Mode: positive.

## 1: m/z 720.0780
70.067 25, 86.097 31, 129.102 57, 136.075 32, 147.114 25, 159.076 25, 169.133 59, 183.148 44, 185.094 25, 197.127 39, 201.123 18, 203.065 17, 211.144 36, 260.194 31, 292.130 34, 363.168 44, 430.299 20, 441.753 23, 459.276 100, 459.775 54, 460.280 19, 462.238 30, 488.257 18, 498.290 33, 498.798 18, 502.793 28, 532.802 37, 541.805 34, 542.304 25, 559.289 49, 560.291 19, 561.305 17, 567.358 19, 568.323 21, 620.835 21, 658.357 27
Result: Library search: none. No formula scored well. Small ions: 129.102 C6H13N2O+, 86.097 C5H12N+. Often a marker: 86.097 (leucine or isoleucine immonium); isomers are possible. Retention time: 254 s.

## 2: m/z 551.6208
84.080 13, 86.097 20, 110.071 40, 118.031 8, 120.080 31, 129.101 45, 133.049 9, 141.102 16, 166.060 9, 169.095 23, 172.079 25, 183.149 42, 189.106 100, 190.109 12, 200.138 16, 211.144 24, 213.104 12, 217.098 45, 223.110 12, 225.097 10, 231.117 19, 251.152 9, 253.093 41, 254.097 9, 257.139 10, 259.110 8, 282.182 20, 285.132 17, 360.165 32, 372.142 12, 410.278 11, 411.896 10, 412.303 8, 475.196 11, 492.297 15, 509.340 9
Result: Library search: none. No formula scored well. Small ions: 120.080 C8H10N+, 86.097 C5H12N+, 84.080 C5H10N+. Often a marker: 120.080 (phenylalanine immonium), 86.097 (leucine or isoleucine immonium); isomers are possible. Retention time: 272 s.

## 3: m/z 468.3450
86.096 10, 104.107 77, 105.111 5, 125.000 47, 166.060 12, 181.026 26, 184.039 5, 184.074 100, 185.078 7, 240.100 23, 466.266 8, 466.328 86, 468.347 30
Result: A weak lead: LPC O-15:0, C23H50NO6P, [M+H]+. (p = 0.61). Retention time: 413 s.
Peak assignments: 86.096 C5H12N+; 104.107 C5H14NO+; 125.000 C2H6O4P+; 181.026 C5H10O5P+; 184.074 C5H15NO4P+; 468.347 C23H51NO6P+ (precursor)

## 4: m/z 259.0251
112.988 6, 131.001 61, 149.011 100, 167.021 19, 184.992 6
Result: Likely metal adduct ion. (p = 0.82). Retention time: 469 s.

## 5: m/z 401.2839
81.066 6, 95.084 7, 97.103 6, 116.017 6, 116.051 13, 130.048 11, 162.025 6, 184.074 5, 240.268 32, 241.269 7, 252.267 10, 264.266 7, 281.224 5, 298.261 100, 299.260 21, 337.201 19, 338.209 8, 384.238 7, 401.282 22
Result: Ion C21H41N2O3S+, likely [M+H]+ of C21H40N2O3S; structure open. Likely class: Carboxylic acids and derivatives. (p = 0.80). Retention time: 508 s.
Peak assignments: 95.084 C7H11+; 116.017 C4H6NOS+; 116.051 C5H10NS+; 240.268 C16H34N+; 252.267 C17H34N+; 299.260 C21H33N+•; 401.282 C21H41N2O3S+ (precursor)
Possible structures for C21H40N2O3S [M+H]+ (probability): 18% CCCCCCCCCCCCCCCC1NC(C(=O)NCC(=O)O)CS1 (in silico); 82% none of these

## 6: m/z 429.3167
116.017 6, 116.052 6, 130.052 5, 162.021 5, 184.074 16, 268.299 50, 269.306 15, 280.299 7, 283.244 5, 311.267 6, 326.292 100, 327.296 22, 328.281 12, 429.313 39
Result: Ion C23H45N2O3S+, likely [M+H]+ of C23H44N2O3S; structure open. Likely class: Carboxylic acids and derivatives. (p = 0.75). Retention time: 547 s.
Peak assignments: 116.017 C4H6NOS+; 116.052 C5H10NS+; 268.299 C18H38N+; 280.299 C19H38N+; 283.244 C18H35S+; 311.267 C18H35N2O2+; 328.281 C19H38NO3+; 429.313 C23H45N2O3S+ (precursor)
Possible structures for C23H44N2O3S [M+H]+ (probability): 10% CCCCCCCCCCCCCCCCCC1NC(C(=O)NCC(=O)O)CS1 (in silico); 7% CCCCCCCCC=CCCCCCCCCNC(CS)C(=O)NCC(=O)O (in silico); 83% none of these

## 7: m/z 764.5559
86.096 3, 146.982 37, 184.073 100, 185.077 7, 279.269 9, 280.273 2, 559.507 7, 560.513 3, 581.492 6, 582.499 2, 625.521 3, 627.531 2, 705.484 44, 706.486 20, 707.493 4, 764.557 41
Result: Tentative composition C42H80NNaO7P+. (p = 0.64). Retention time: 573 s.
Peak assignments: 146.982 C2H5NaO4P+; 279.269 C19H35O+; 705.484 C39H71NaO7P+; 707.493 C39H73NaO7P+; 764.557 C42H80NNaO7P+ (precursor)

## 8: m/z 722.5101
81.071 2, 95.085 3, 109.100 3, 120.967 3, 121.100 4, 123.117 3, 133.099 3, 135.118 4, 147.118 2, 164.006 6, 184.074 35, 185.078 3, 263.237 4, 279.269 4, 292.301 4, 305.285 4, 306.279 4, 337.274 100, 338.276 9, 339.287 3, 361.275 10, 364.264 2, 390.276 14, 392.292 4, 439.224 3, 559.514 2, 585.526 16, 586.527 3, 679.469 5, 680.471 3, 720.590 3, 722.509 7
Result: Ion C39H74NNaO7P+, likely [M+Na]+ of C39H74NO7P; structure open. Likely class: Glycerophospholipids. (p = 0.79). Retention time: 602 s.
Peak assignments: 279.269 C19H35O+; 305.285 C21H37O+; 337.274 C21H37O3+; 679.469 C37H69NaO7P+; 722.509 C39H74NNaO7P+ (precursor)

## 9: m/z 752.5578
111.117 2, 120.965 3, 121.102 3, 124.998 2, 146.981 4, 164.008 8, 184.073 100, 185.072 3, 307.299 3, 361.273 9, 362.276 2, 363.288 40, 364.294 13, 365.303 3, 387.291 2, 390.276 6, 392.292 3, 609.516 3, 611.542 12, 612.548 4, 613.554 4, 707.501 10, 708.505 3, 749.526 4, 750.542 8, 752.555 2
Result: Tentative composition C43H79NO7P+. Likely class: Glycerophospholipids. (p = 0.89). Retention time: 631 s.
Peak assignments: 184.073 C5H15NO4P+; 361.273 C23H37O3+; 363.288 C23H39O3+; 611.542 C41H71O3+; 707.501 C41H72O7P+; 752.555 C43H79NO7P+ (precursor)

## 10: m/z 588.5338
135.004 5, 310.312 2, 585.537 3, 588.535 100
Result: Composition C36H71NNaO3+; not identified further. Another ion of the same compound would help confirm this. Retention time: 728 s.

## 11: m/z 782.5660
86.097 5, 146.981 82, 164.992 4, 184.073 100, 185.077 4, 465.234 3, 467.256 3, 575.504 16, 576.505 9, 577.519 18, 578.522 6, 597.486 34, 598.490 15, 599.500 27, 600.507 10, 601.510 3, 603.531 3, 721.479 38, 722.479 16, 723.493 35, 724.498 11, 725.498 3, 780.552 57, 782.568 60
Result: Tentative composition C42H82NNaO8P+. Likely class: Glycerophospholipids. (p = 0.86). Retention time: 790 s.
Peak assignments: 86.097 C5H12N+; 146.981 C2H5NaO4P+; 577.519 C37H69O4+; 723.493 C39H73NaO8P+; 782.568 C42H82NNaO8P+ (precursor)

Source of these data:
Source given for the study: food metagenome
Acquired on: maXis
Setting: food
Extract: ethanol
Method: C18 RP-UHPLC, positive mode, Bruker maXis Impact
Material: boneless chuck roast
Food type: Chuck_roast_raw
Dataset: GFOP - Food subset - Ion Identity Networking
Tags: GFOP, Food, FoodOmics, untargeted metabolomics
